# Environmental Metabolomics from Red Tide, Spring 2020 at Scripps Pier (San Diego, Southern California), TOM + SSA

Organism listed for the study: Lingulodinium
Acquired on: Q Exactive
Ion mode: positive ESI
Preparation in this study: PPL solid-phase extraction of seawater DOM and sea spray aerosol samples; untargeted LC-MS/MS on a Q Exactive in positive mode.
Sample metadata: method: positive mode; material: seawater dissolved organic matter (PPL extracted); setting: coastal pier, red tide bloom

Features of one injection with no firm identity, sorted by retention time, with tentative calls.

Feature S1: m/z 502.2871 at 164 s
(84.0449, 16%) [C4H6NO+] (84.0814, 28%) [C5H10N+] (86.0970, 100%) [C5H12N+] (90.0555, 27%) [C3H8NO2+] (102.0553, 12%) [C4H8NO2+] (116.0709, 10%) [C5H10NO2+] (129.1024, 37%) (130.0500, 11%) [C5H8NO3+] (141.1022, 15%) [C7H13N2O+] (143.1180, 9%) [C7H15N2O+] (147.0764, 11%) [C5H11N2O3+] (155.0815, 15%) [C7H11N2O2+] (169.0971, 19%) [C8H13N2O2+] (171.1128, 9%) [C8H15N2O2+] (171.1492, 11%) [C9H19N2O+] (173.0921, 14%) [C7H13N2O3+] (183.0765, 10%) [C8H11N2O3+] (185.1648, 66%) [C10H21N2O+] (187.1077, 11%) [C8H15N2O3+] (199.1805, 9%) [C11H23N2O+] (201.0869, 12%) [C8H13N2O4+] (213.1597, 49%) [C11H21N2O2+] (215.1389, 14%) [C10H19N2O3+] (243.1334, 13%) [C11H19N2O4+] (258.1083, 9%) [C10H16N3O5+] (272.1238, 15%) [C11H18N3O5+] (288.1552, 19%) [C12H22N3O5+] (342.2023, 15%) [C16H28N3O5+]
Interpretation: Ion C22H40N5O8+, likely [M+H]+ of C22H39N5O8; structure open. (p = 0.77)

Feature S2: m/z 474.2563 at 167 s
(84.0450, 19%) [C4H6NO+] (84.0814, 17%) [C5H10N+] (86.0970, 100%) [C5H12N+] (101.0714, 8%) [C4H9N2O+] (102.0554, 24%) [C4H8NO2+] (110.0716, 7%) [C5H8N3+] (115.0869, 36%) [C5H11N2O+] (129.1024, 29%) (132.1020, 21%) [C6H14NO2+] (143.0816, 47%) [C6H11N2O2+] (143.1179, 11%) [C7H15N2O+] (155.0815, 11%) [C7H11N2O2+] (157.1335, 9%) [C8H17N2O+] (159.0765, 12%) [C6H11N2O3+] (171.1129, 9%) [C8H15N2O2+] (173.0921, 11%) [C7H13N2O3+] (187.1077, 12%) [C8H15N2O3+] (199.1805, 9%) [C11H23N2O+] (201.0870, 16%) [C8H13N2O4+] (201.1235, 15%) [C9H17N2O3+] (203.1027, 8%) [C8H15N2O4+] (203.1389, 7%) [C9H19N2O3+] (228.1342, 8%) [C10H18N3O3+] (229.1187, 12%) [C10H17N2O4+] (246.1445, 7%) [C10H20N3O4+] (272.1241, 24%) [C11H18N3O5+] (286.1400, 11%) [C12H20N3O5+] (343.1611, 13%) [C14H23N4O6+]
Interpretation: Tentative composition C20H36N5O8+. (p = 0.51)

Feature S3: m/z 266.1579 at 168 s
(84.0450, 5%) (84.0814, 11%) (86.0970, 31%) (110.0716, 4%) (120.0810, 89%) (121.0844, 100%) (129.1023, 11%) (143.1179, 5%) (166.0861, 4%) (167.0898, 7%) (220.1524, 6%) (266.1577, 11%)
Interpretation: Composition C14H21N2O3+; not identified further. Likely class: Carboxylic acids and derivatives. The selected precursor is its M+1 isotope peak. (p = 0.94)

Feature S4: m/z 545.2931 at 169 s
(84.0450, 19%) [C4H6NO+] (84.0814, 38%) [C5H10N+] (86.0970, 100%) [C5H12N+] (101.0714, 16%) [C4H9N2O+] (102.0554, 15%) [C4H8NO2+] (110.0716, 10%) [C5H8N3+] (116.0710, 10%) [C5H10NO2+] (129.0660, 9%) [C5H9N2O2+] (129.1024, 55%) (130.0500, 11%) [C5H8NO3+] (130.0864, 11%) [C6H12NO2+] (133.0609, 26%) [C4H9N2O3+] (143.1179, 75%) [C7H15N2O+] (147.0764, 19%) [C5H11N2O3+] (147.1128, 16%) [C6H15N2O2+] (157.1336, 9%) [C8H17N2O+] (171.1128, 57%) [C8H15N2O2+] (185.1647, 9%) [C10H21N2O+] (187.1078, 12%) [C8H15N2O3+] (197.1285, 16%) [C10H17N2O2+] (200.1395, 8%) [C9H18N3O2+] (201.1233, 20%) [C9H17N2O3+] (215.1389, 15%) [C10H19N2O3+] (229.1185, 12%) [C10H17N2O4+] (246.1453, 11%) [C10H20N3O4+] (260.1973, 12%) [C12H26N3O3+] (286.1391, 20%) (300.1550, 24%) [C13H22N3O5+]
Interpretation: Tentative composition C23H41N6O9+. The call may need more than this one scan. (p = 0.61)

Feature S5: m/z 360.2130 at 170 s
(84.0450, 4%) [C4H6NO+] (84.0814, 4%) [C5H10N+] (86.0970, 100%) [C5H12N+] (118.0865, 7%) [C5H12NO2+] (129.0659, 3%) (129.1023, 4%) (132.1019, 6%) [C6H14NO2+] (183.1129, 6%) [C9H15N2O2+] (185.1648, 3%) (197.1286, 6%) [C10H17N2O2+] (199.1804, 43%) [C11H23N2O+] (201.1233, 6%) [C9H17N2O3+] (215.1389, 7%) [C10H19N2O3+] (227.1753, 15%) [C12H23N2O2+] (247.1287, 7%) [C10H19N2O5+]
Interpretation: Ion C16H30N3O6+, likely [M+H]+ of C16H29N3O6; structure open. (p = 0.96).
Chance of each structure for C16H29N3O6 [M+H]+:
- 0.11 Ile-Ile-Asp, CCC(C)C(N)C(=O)NC(C(=O)NC(CC(=O)O)C(=O)O)C(C)CC
- 0.09 Ile-Leu-Asp, CCC(C)C(N)C(=O)NC(CC(C)C)C(=O)NC(CC(=O)O)C(=O)O
- 0.08 Leu-Ile-Asp, CCC(C)C(NC(=O)C(N)CC(C)C)C(=O)NC(CC(=O)O)C(=O)O
- 0.06 Leu-Leu-Asp, CC(C)CC(N)C(=O)NC(CC(C)C)C(=O)NC(CC(=O)O)C(=O)O
- 0.66 not listed

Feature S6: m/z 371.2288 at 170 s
(84.0450, 15%) [C4H6NO+] (84.0814, 27%) [C5H10N+] (86.0970, 61%) [C5H12N+] (110.0716, 15%) [C5H8N3+] (115.0869, 17%) [C5H11N2O+] (116.0709, 22%) [C5H10NO2+] (120.0810, 8%) (127.0868, 31%) [C6H11N2O+] (129.1024, 35%) (130.0500, 11%) [C5H8NO3+] (132.1021, 13%) [C6H14NO2+] (141.1023, 68%) [C7H13N2O+] (143.0816, 12%) [C6H11N2O2+] (147.0764, 11%) [C5H11N2O3+] (155.0815, 37%) [C7H11N2O2+] (157.1336, 14%) [C8H17N2O+] (169.0972, 79%) [C8H13N2O2+] (185.1285, 12%) [C9H17N2O2+] (187.1078, 12%) [C8H15N2O3+] (197.1285, 7%) [C10H17N2O2+] (203.1389, 12%) [C9H19N2O3+] (215.1391, 13%) [C10H19N2O3+] (226.1549, 6%) [C11H20N3O2+] (229.1547, 100%) [C11H21N2O3+] (240.1342, 33%) [C11H18N3O3+] (254.1496, 11%) [C12H20N3O3+] (272.1599, 9%) [C12H22N3O4+] (371.2298, 28%) [C17H31N4O5+ precursor]
Interpretation: Ion C17H31N4O5+, likely [M+H]+ of C17H30N4O5; structure open. (p = 0.84)

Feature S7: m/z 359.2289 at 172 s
(76.0399, 6%) [C2H6NO2+] (83.0609, 6%) [C4H7N2+] (84.0450, 13%) [C4H6NO+] (84.0813, 17%) [C5H10N+] (86.0970, 100%) [C5H12N+] (110.0716, 23%) [C5H8N3+] (116.0709, 10%) [C5H10NO2+] (120.0810, 42%) (121.0843, 7%) (129.1023, 25%) (132.1020, 16%) [C6H14NO2+] (143.1179, 32%) [C7H15N2O+] (157.0972, 5%) [C7H13N2O2+] (157.1335, 11%) [C8H17N2O+] (171.1127, 15%) [C8H15N2O2+] (175.1072, 7%) [C7H15N2O3+] (182.1288, 15%) [C9H16N3O+] (183.1128, 15%) [C9H15N2O2+] (185.1285, 7%) [C9H17N2O2+] (189.1233, 20%) [C8H17N2O3+] (197.1285, 5%) [C10H17N2O2+] (199.1805, 8%) [C11H23N2O+] (200.1392, 7%) [C9H18N3O2+] (203.1390, 8%) [C9H19N2O3+] (210.1238, 5%) [C10H16N3O2+] (253.0931, 5%) (270.1809, 5%) [C13H24N3O3+] (341.2188, 8%) [C16H29N4O4+]
Interpretation: Tentative composition C16H31N4O5+. (p = 0.88).
Chance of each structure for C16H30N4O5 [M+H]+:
- 0.19 CC(C)CC(NC(=O)CNC(=O)C(CC(C)C)NC(=O)CN)C(=O)O
- 0.81 not listed

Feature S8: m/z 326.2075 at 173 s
(84.0450, 3%) (84.0814, 11%) [C5H10N+] (86.0970, 22%) [C5H12N+] (98.0605, 9%) [C5H8NO+] (110.0716, 6%) [C5H8N3+] (116.0709, 15%) [C5H10NO2+] (120.0810, 11%) (126.0551, 8%) [C6H8NO2+] (129.1024, 9%) (136.0758, 4%) (156.0769, 4%) (183.1492, 52%) [C10H19N2O+] (195.1129, 5%) [C10H15N2O2+] (211.1441, 23%) [C11H19N2O2+] (229.1546, 100%) [C11H21N2O3+] (326.2067, 51%) [C16H28N3O4+ precursor]
Interpretation: [M+H]+ of C16H27N3O4; a weak lead is Pro-Pro-Ile, CCC(C)C(NC(=O)C1CCCN1C(=O)C1CCCN1)C(=O)O or something close to it. Likely class: Polypeptides. (p = 0.51).
Chance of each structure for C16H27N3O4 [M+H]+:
- 0.34 Pro-Pro-Ile, CCC(C)C(NC(=O)C1CCCN1C(=O)C1CCCN1)C(=O)O
- 0.66 not listed
